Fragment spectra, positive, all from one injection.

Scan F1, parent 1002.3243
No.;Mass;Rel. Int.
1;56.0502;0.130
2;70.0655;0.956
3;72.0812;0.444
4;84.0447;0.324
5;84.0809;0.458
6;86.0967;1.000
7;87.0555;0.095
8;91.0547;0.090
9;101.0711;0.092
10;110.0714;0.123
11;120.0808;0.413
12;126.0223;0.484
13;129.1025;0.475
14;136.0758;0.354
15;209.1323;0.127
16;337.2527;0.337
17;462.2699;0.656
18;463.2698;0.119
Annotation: Small ions: 136.0758 C8H10NO+, 129.1025 C6H13N2O+, 120.0808 C8H10N+, 110.0714 C5H8N3+, 101.0711 C4H9N2O+, 91.0547 C7H7+, 87.0555 C3H7N2O+, 86.0967 C5H12N+, 84.0809 C5H10N+, 84.0447 C4H6NO+, 72.0812 C4H10N+, 70.0655 C4H8N+. Possible markers: 136.0758 (tyrosine immonium), 120.0808 (phenylalanine immonium), 86.0967 (leucine or isoleucine immonium). RT 4.2 min.

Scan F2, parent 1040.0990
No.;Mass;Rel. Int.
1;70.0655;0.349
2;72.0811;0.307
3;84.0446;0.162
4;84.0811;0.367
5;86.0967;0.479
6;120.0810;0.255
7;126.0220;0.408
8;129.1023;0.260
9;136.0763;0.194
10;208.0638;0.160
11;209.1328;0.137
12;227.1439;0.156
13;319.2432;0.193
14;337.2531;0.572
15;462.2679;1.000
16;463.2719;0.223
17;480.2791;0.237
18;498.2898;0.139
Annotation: Small ions: 136.0763 C8H10NO+, 129.1023 C6H13N2O+, 120.0810 C8H10N+, 86.0967 C5H12N+, 84.0811 C5H10N+, 84.0446 C4H6NO+, 72.0811 C4H10N+, 70.0655 C4H8N+. Possible markers: 136.0763 (tyrosine immonium), 120.0810 (phenylalanine immonium), 86.0967 (leucine or isoleucine immonium). RT 4.2 min.

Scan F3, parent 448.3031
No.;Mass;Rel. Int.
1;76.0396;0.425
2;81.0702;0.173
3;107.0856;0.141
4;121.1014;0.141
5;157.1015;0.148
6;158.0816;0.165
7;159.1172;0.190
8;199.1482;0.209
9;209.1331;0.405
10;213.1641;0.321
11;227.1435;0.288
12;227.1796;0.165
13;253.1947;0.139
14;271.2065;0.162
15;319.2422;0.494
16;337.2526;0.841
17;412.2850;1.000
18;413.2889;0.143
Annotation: Tentatively glycocholic acid, CC(CCC(=O)NCC(=O)O)C1CCC2C3C(O)CC4CC(O)CCC4(C)C3CC(O)C12C (C26H43NO6, [M+H-H2O]+). Confidence 0.61. RT 4.5 min.
Assigned peaks: m/z 412.2850 C26H38NO3+ (loss of 2 H2O) | m/z 337.2526 C24H33O+ | m/z 319.2422 C24H31+ | m/z 271.2065 C19H27O+ | m/z 253.1947 C19H25+ | m/z 227.1796 C17H23+ | m/z 227.1435 C16H19O+ | m/z 213.1641 C16H21+ | m/z 209.1331 C16H17+ | m/z 199.1482 C15H19+ | m/z 159.1172 C12H15+ | m/z 158.0816 C7H12NO3+ | m/z 157.1015 C12H13+ | m/z 121.1014 C9H13+ | m/z 107.0856 C8H11+ | m/z 81.0702 C6H9+ | m/z 76.0396 C2H6NO2+
Candidates for C26H43NO6 [M+H-H2O]+, with the chance of each: glycocholic acid, CC(CCC(=O)NCC(=O)O)C1CCC2C3C(O)CC4CC(O)CCC4(C)C3CC(O)C12C, p=0.61 | CC(CCC(=O)NCC(=O)O)C1CCC2C3(O)CCC4CC(O)CCC4(C)C3CC(O)C12C, p=0.05 | something else, p=0.34

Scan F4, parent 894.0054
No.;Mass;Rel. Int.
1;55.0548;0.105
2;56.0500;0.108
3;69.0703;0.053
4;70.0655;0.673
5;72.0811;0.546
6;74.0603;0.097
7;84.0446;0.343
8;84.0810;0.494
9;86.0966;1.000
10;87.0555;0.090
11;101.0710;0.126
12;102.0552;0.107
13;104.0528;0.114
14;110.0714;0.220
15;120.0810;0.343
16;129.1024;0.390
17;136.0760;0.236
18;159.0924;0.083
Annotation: Small ions: 159.0924 C10H11N2+, 136.0760 C8H10NO+, 129.1024 C6H13N2O+, 120.0810 C8H10N+, 110.0714 C5H8N3+, 102.0552 C4H8NO2+, 101.0710 C4H9N2O+, 87.0555 C3H7N2O+, 86.0966 C5H12N+, 84.0810 C5H10N+, 84.0446 C4H6NO+, 74.0603 C3H8NO+, 72.0811 C4H10N+, 70.0655 C4H8N+, 69.0703 C5H9+, 56.0500 C3H6N+, 55.0548 C4H7+. Possible markers: 136.0760 (tyrosine immonium), 120.0810 (phenylalanine immonium), 110.0714 (histidine immonium). RT 4.6 min.

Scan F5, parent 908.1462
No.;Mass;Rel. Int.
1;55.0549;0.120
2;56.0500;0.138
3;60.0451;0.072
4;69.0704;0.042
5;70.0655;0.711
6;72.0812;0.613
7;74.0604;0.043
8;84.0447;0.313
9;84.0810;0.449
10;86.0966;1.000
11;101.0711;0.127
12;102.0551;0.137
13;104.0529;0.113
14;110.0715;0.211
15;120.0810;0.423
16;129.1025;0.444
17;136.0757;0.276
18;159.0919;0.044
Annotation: Small ions: 136.0757 C8H10NO+, 129.1025 C6H13N2O+, 120.0810 C8H10N+, 110.0715 C5H8N3+, 102.0551 C4H8NO2+, 101.0711 C4H9N2O+, 86.0966 C5H12N+, 84.0810 C5H10N+, 84.0447 C4H6NO+, 72.0812 C4H10N+, 70.0655 C4H8N+, 60.0451 C2H6NO+, 56.0500 C3H6N+, 55.0549 C4H7+. Possible markers: 136.0757 (tyrosine immonium), 120.0810 (phenylalanine immonium), 110.0715 (histidine immonium). RT 4.7 min.

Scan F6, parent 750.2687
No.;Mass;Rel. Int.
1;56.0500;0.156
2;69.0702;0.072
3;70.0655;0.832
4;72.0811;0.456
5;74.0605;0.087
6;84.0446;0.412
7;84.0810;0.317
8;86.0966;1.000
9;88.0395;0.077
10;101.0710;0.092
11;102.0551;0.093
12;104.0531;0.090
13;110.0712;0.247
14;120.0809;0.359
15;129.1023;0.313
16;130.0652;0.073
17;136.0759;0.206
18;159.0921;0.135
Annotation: Small ions: 159.0921 C10H11N2+, 136.0759 C8H10NO+, 130.0652 C9H8N+, 129.1023 C6H13N2O+, 120.0809 C8H10N+, 110.0712 C5H8N3+, 102.0551 C4H8NO2+, 101.0710 C4H9N2O+, 88.0395 C3H6NO2+, 86.0966 C5H12N+, 84.0810 C5H10N+, 84.0446 C4H6NO+, 74.0605 C3H8NO+, 72.0811 C4H10N+, 70.0655 C4H8N+, 69.0702 C5H9+, 56.0500 C3H6N+. Possible markers: 136.0759 (tyrosine immonium), 120.0809 (phenylalanine immonium), 110.0712 (histidine immonium). Candidate ion formulas, none certain: C38H44N3O11S+ (score 0.13, explains 100%). RT 4.9 min.

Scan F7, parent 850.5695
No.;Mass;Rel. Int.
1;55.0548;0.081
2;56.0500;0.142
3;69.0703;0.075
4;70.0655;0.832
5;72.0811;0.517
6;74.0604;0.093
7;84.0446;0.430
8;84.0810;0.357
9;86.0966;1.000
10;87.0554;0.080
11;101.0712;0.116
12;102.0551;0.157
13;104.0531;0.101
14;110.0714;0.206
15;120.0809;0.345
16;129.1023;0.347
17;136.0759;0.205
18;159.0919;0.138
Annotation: Small ions: 159.0919 C10H11N2+, 136.0759 C8H10NO+, 129.1023 C6H13N2O+, 120.0809 C8H10N+, 110.0714 C5H8N3+, 102.0551 C4H8NO2+, 101.0712 C4H9N2O+, 87.0554 C3H7N2O+, 86.0966 C5H12N+, 84.0810 C5H10N+, 84.0446 C4H6NO+, 74.0604 C3H8NO+, 72.0811 C4H10N+, 70.0655 C4H8N+, 69.0703 C5H9+, 56.0500 C3H6N+, 55.0548 C4H7+. Possible markers: 136.0759 (tyrosine immonium), 120.0809 (phenylalanine immonium), 110.0714 (histidine immonium). RT 4.9 min.

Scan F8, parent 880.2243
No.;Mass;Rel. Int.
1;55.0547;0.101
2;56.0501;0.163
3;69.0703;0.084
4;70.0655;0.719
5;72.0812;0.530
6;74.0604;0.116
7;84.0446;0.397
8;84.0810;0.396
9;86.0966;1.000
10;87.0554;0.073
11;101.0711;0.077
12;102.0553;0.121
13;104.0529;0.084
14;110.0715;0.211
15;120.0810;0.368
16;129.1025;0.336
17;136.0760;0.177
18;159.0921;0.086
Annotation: Small ions: 159.0921 C10H11N2+, 136.0760 C8H10NO+, 129.1025 C6H13N2O+, 120.0810 C8H10N+, 110.0715 C5H8N3+, 102.0553 C4H8NO2+, 101.0711 C4H9N2O+, 87.0554 C3H7N2O+, 86.0966 C5H12N+, 84.0810 C5H10N+, 84.0446 C4H6NO+, 74.0604 C3H8NO+, 72.0812 C4H10N+, 70.0655 C4H8N+, 69.0703 C5H9+, 56.0501 C3H6N+, 55.0547 C4H7+. Possible markers: 136.0760 (tyrosine immonium), 120.0810 (phenylalanine immonium), 110.0715 (histidine immonium). RT 5.0 min.

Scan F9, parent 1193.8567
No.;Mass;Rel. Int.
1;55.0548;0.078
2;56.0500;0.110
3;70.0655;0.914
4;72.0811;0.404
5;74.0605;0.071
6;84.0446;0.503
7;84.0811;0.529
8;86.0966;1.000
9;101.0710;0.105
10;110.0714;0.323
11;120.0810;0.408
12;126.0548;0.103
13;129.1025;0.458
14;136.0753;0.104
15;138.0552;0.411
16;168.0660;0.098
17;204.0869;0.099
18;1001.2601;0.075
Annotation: Small ions: 168.0660 C8H10NO3+, 138.0552 C7H8NO2+, 129.1025 C6H13N2O+, 126.0548 C6H8NO2+, 120.0810 C8H10N+, 110.0714 C5H8N3+, 101.0710 C4H9N2O+, 86.0966 C5H12N+, 84.0811 C5H10N+, 84.0446 C4H6NO+, 74.0605 C3H8NO+, 72.0811 C4H10N+, 70.0655 C4H8N+, 56.0500 C3H6N+, 55.0548 C4H7+. Possible markers: 120.0810 (phenylalanine immonium), 110.0714 (histidine immonium), 86.0966 (leucine or isoleucine immonium). RT 5.0 min.

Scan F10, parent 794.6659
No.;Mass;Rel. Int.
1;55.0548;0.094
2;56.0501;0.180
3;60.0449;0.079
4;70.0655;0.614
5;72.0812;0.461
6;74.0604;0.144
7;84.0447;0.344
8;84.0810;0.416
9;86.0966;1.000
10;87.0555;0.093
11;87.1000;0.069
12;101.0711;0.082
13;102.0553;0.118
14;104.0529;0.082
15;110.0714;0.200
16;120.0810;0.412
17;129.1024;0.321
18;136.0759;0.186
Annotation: Small ions: 136.0759 C8H10NO+, 129.1024 C6H13N2O+, 120.0810 C8H10N+, 110.0714 C5H8N3+, 102.0553 C4H8NO2+, 101.0711 C4H9N2O+, 87.0555 C3H7N2O+, 86.0966 C5H12N+, 84.0810 C5H10N+, 84.0447 C4H6NO+, 74.0604 C3H8NO+, 72.0812 C4H10N+, 70.0655 C4H8N+, 60.0449 C2H6NO+, 56.0501 C3H6N+, 55.0548 C4H7+. Possible markers: 136.0759 (tyrosine immonium), 120.0810 (phenylalanine immonium), 110.0714 (histidine immonium). RT 5.0 min.

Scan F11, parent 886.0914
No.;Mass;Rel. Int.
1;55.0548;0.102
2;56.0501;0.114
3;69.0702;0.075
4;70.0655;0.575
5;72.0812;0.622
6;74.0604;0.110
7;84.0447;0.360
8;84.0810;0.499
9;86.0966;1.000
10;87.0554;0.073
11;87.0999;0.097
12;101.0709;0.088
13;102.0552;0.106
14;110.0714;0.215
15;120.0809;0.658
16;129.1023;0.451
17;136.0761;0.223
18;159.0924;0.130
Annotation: Small ions: 159.0924 C10H11N2+, 136.0761 C8H10NO+, 129.1023 C6H13N2O+, 120.0809 C8H10N+, 110.0714 C5H8N3+, 102.0552 C4H8NO2+, 101.0709 C4H9N2O+, 87.0554 C3H7N2O+, 86.0966 C5H12N+, 84.0810 C5H10N+, 84.0447 C4H6NO+, 74.0604 C3H8NO+, 72.0812 C4H10N+, 70.0655 C4H8N+, 69.0702 C5H9+, 56.0501 C3H6N+, 55.0548 C4H7+. Possible markers: 136.0761 (tyrosine immonium), 120.0809 (phenylalanine immonium), 110.0714 (histidine immonium). RT 5.0 min.

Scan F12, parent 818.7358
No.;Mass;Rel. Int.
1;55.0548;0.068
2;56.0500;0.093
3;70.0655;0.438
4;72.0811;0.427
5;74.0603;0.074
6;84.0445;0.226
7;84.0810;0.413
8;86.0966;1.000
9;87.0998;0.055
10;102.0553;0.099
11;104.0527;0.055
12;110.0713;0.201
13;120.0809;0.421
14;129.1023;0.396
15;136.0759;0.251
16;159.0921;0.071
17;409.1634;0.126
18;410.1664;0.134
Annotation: Small ions: 159.0921 C10H11N2+, 136.0759 C8H10NO+, 129.1023 C6H13N2O+, 120.0809 C8H10N+, 110.0713 C5H8N3+, 102.0553 C4H8NO2+, 86.0966 C5H12N+, 84.0810 C5H10N+, 84.0445 C4H6NO+, 74.0603 C3H8NO+, 72.0811 C4H10N+, 70.0655 C4H8N+, 56.0500 C3H6N+, 55.0548 C4H7+. Possible markers: 136.0759 (tyrosine immonium), 120.0809 (phenylalanine immonium), 110.0713 (histidine immonium). RT 5.1 min.

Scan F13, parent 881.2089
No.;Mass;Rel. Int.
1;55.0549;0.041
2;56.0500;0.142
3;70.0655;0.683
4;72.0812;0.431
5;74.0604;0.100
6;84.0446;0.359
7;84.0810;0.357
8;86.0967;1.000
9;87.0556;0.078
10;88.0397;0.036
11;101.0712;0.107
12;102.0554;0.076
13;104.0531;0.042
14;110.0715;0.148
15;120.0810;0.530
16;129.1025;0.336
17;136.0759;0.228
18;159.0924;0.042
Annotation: Small ions: 136.0759 C8H10NO+, 129.1025 C6H13N2O+, 120.0810 C8H10N+, 110.0715 C5H8N3+, 102.0554 C4H8NO2+, 101.0712 C4H9N2O+, 87.0556 C3H7N2O+, 86.0967 C5H12N+, 84.0810 C5H10N+, 84.0446 C4H6NO+, 74.0604 C3H8NO+, 72.0812 C4H10N+, 70.0655 C4H8N+, 56.0500 C3H6N+. Possible markers: 136.0759 (tyrosine immonium), 120.0810 (phenylalanine immonium), 86.0967 (leucine or isoleucine immonium). RT 5.1 min.

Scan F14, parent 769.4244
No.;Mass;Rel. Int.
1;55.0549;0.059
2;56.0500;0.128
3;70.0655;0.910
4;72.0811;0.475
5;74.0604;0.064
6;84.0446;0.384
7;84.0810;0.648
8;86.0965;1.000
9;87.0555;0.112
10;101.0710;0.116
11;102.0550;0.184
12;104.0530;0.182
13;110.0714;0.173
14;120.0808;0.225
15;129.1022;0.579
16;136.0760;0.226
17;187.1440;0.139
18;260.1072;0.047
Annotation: Small ions: 136.0760 C8H10NO+, 129.1022 C6H13N2O+, 120.0808 C8H10N+, 110.0714 C5H8N3+, 102.0550 C4H8NO2+, 101.0710 C4H9N2O+, 87.0555 C3H7N2O+, 86.0965 C5H12N+, 84.0810 C5H10N+, 84.0446 C4H6NO+, 74.0604 C3H8NO+, 72.0811 C4H10N+, 70.0655 C4H8N+, 56.0500 C3H6N+, 55.0549 C4H7+. Possible markers: 136.0760 (tyrosine immonium), 120.0808 (phenylalanine immonium), 110.0714 (histidine immonium). RT 5.4 min.

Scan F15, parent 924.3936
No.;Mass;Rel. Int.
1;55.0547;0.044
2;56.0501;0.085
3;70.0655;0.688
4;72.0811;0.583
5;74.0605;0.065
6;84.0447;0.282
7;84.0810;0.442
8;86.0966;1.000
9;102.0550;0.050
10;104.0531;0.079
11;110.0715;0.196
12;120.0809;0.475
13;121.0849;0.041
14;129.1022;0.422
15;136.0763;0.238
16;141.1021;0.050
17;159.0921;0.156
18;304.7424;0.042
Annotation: Small ions: 159.0921 C10H11N2+, 136.0763 C8H10NO+, 129.1022 C6H13N2O+, 120.0809 C8H10N+, 110.0715 C5H8N3+, 86.0966 C5H12N+, 84.0810 C5H10N+, 84.0447 C4H6NO+, 74.0605 C3H8NO+, 72.0811 C4H10N+, 70.0655 C4H8N+, 56.0501 C3H6N+. Possible markers: 159.0921 (tryptophan immonium), 136.0763 (tyrosine immonium), 120.0809 (phenylalanine immonium). RT 5.4 min.

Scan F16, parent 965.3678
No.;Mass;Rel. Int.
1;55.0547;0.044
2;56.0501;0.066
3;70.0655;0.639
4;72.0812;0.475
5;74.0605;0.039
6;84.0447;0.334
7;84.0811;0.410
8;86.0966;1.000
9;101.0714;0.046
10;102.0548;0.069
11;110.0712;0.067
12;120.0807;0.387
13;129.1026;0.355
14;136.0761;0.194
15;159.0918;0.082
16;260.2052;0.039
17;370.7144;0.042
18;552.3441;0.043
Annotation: Small ions: 159.0918 C10H11N2+, 136.0761 C8H10NO+, 129.1026 C6H13N2O+, 120.0807 C8H10N+, 110.0712 C5H8N3+, 102.0548 C4H8NO2+, 86.0966 C5H12N+, 84.0811 C5H10N+, 84.0447 C4H6NO+, 72.0812 C4H10N+, 70.0655 C4H8N+, 56.0501 C3H6N+. Possible markers: 136.0761 (tyrosine immonium), 120.0807 (phenylalanine immonium), 86.0966 (leucine or isoleucine immonium). RT 5.4 min.

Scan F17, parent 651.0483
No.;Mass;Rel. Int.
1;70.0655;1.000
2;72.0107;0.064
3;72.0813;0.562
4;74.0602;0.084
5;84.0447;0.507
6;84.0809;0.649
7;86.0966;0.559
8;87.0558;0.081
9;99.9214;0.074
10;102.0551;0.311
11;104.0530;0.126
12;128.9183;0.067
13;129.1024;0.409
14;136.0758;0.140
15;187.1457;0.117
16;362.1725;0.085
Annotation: Small ions: 136.0758 C8H10NO+, 129.1024 C6H13N2O+, 102.0551 C4H8NO2+, 87.0558 C3H7N2O+, 86.0966 C5H12N+, 84.0809 C5H10N+, 84.0447 C4H6NO+, 74.0602 C3H8NO+, 72.0813 C4H10N+, 70.0655 C4H8N+. Possible markers: 86.0966 (leucine or isoleucine immonium), 84.0809 (lysine or pipecolate immonium), 84.0447 (glutamate or glutamine fragment). RT 5.5 min.

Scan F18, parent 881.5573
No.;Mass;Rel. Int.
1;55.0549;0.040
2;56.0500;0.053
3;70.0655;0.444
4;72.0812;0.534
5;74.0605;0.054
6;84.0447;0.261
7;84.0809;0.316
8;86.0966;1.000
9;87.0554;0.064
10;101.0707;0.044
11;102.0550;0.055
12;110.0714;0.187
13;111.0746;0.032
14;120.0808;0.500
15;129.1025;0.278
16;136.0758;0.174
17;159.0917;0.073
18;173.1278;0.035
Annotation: Small ions: 159.0917 C10H11N2+, 136.0758 C8H10NO+, 129.1025 C6H13N2O+, 120.0808 C8H10N+, 110.0714 C5H8N3+, 102.0550 C4H8NO2+, 87.0554 C3H7N2O+, 86.0966 C5H12N+, 84.0809 C5H10N+, 84.0447 C4H6NO+, 74.0605 C3H8NO+, 72.0812 C4H10N+, 70.0655 C4H8N+, 56.0500 C3H6N+. Possible markers: 136.0758 (tyrosine immonium), 120.0808 (phenylalanine immonium), 110.0714 (histidine immonium). RT 5.6 min.

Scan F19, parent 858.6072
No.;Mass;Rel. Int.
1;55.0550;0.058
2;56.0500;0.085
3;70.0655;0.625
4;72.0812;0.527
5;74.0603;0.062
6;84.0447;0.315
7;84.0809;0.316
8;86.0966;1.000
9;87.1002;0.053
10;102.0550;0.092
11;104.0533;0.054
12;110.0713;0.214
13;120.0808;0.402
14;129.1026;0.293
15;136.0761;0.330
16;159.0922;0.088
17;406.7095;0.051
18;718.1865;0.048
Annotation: Ion C50H84NO10+, likely [2M+NH4]+ of C25H40O5; structure open. This ion alone may not settle the call. Confidence 0.73. RT 5.7 min.
Assigned peaks: m/z 136.0761 C8H10NO+ | m/z 120.0808 C8H10N+ | m/z 102.0550 C4H8NO2+ | m/z 86.0966 C5H12N+ | m/z 84.0809 C5H10N+ | m/z 84.0447 C4H6NO+ | m/z 74.0603 C3H8NO+ | m/z 72.0812 C4H10N+ | m/z 70.0655 C4H8N+ | m/z 56.0500 C3H6N+ | m/z 55.0550 C4H7+

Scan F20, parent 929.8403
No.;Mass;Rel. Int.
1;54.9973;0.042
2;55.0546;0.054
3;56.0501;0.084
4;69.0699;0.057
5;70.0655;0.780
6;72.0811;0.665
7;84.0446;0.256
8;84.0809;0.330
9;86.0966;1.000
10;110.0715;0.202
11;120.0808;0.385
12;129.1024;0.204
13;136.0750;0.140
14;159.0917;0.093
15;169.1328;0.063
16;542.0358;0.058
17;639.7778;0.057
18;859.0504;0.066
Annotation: Small ions: 159.0917 C10H11N2+, 129.1024 C6H13N2O+, 120.0808 C8H10N+, 110.0715 C5H8N3+, 86.0966 C5H12N+, 84.0809 C5H10N+, 84.0446 C4H6NO+, 72.0811 C4H10N+, 70.0655 C4H8N+, 69.0699 C5H9+, 56.0501 C3H6N+, 55.0546 C4H7+. Possible markers: 120.0808 (phenylalanine immonium), 110.0715 (histidine immonium), 86.0966 (leucine or isoleucine immonium). RT 5.8 min.

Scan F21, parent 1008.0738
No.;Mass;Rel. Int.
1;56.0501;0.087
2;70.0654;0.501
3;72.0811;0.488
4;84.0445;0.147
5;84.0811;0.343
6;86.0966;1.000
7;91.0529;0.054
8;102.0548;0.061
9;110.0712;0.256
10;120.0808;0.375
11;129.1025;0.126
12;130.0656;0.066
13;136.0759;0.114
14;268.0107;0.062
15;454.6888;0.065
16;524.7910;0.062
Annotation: Small ions: 136.0759 C8H10NO+, 130.0656 C9H8N+, 129.1025 C6H13N2O+, 120.0808 C8H10N+, 110.0712 C5H8N3+, 102.0548 C4H8NO2+, 86.0966 C5H12N+, 84.0811 C5H10N+, 84.0445 C4H6NO+, 72.0811 C4H10N+, 70.0654 C4H8N+, 56.0501 C3H6N+. Possible markers: 120.0808 (phenylalanine immonium), 110.0712 (histidine immonium), 86.0966 (leucine or isoleucine immonium). RT 5.8 min.

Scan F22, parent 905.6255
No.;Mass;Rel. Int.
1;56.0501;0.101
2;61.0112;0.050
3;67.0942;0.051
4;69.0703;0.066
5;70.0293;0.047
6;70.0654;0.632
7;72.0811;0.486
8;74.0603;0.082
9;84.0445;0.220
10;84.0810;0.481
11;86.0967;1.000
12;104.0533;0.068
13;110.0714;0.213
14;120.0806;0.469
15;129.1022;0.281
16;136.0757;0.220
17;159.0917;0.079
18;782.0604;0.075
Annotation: Small ions: 159.0917 C10H11N2+, 136.0757 C8H10NO+, 129.1022 C6H13N2O+, 120.0806 C8H10N+, 110.0714 C5H8N3+, 86.0967 C5H12N+, 84.0810 C5H10N+, 84.0445 C4H6NO+, 74.0603 C3H8NO+, 72.0811 C4H10N+, 70.0654 C4H8N+, 69.0703 C5H9+, 56.0501 C3H6N+. Possible markers: 136.0757 (tyrosine immonium), 120.0806 (phenylalanine immonium), 110.0714 (histidine immonium). RT 5.8 min.

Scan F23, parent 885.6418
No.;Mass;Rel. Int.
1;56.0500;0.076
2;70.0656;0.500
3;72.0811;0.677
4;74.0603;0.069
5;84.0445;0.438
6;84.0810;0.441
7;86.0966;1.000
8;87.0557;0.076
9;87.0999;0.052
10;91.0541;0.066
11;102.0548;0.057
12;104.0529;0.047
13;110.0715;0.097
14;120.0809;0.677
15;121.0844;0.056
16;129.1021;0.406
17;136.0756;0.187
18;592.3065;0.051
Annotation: Small ions: 136.0756 C8H10NO+, 129.1021 C6H13N2O+, 120.0809 C8H10N+, 110.0715 C5H8N3+, 102.0548 C4H8NO2+, 91.0541 C7H7+, 87.0557 C3H7N2O+, 86.0966 C5H12N+, 84.0810 C5H10N+, 84.0445 C4H6NO+, 74.0603 C3H8NO+, 72.0811 C4H10N+, 70.0656 C4H8N+, 56.0500 C3H6N+. Possible markers: 136.0756 (tyrosine immonium), 120.0809 (phenylalanine immonium), 86.0966 (leucine or isoleucine immonium). RT 5.9 min.

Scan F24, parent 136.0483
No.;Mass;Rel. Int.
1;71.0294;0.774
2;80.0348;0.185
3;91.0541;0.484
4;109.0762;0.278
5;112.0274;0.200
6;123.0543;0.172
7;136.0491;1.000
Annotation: Ion formula probably C4H7N3NaO+. This ion alone may not settle the call. RT 7.3 min.

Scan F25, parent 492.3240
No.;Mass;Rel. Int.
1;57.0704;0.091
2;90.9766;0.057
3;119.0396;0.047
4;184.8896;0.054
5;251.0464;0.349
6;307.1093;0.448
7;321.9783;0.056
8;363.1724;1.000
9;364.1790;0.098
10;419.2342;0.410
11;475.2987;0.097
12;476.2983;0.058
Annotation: Tentatively bis(2,4-ditert-butylphenyl) hydrogen phosphate, CC(C)(C)c1ccc(OP(=O)(O)Oc2ccc(C(C)(C)C)cc2C(C)(C)C)c(C(C)(C)C)c1 (C28H43O4P, [M+NH4]+). Confidence 0.64. RT 8.3 min.
Assigned peaks: m/z 475.2987 C28H44O4P+ (loss of NH3) | m/z 419.2342 C24H36O4P+ (loss of C4H11N) | m/z 363.1724 C20H28O4P+ | m/z 307.1093 C16H20O4P+ | m/z 251.0464 C12H12O4P+ | m/z 57.0704 C4H9+
Candidates for C28H43O4P [M+NH4]+, with the chance of each: bis(2,4-ditert-butylphenyl) hydrogen phosphate, CC(C)(C)c1ccc(OP(=O)(O)Oc2ccc(C(C)(C)C)cc2C(C)(C)C)c(C(C)(C)C)c1, p=0.64 | bis(2,6-ditert-butylphenyl) hydrogen phosphate, CC(C)(C)c1cccc(C(C)(C)C)c1OP(=O)(O)Oc1c(C(C)(C)C)cccc1C(C)(C)C, p=0.04 | bis(3,5-ditert-butylphenyl) hydrogen phosphate, CC(C)(C)c1cc(OP(=O)(O)Oc2cc(C(C)(C)C)cc(C(C)(C)C)c2)cc(C(C)(C)C)c1, p=0.03 | something else, p=0.29

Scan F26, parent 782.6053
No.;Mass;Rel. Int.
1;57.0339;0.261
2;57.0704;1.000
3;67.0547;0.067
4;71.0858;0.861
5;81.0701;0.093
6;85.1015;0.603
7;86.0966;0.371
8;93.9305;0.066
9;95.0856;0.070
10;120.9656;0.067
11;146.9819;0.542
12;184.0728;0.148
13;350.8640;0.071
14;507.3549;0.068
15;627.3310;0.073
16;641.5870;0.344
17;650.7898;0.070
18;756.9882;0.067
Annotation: Losses from the precursor: C2H8NO4P to 641.5870. Small ions: 95.0856 C7H11+, 86.0966 C5H12N+, 85.1015 C6H13+, 81.0701 C6H9+, 71.0858 C5H11+, 67.0547 C5H7+, 57.0704 C4H9+, 57.0339 C3H5O+. RT 8.6 min.
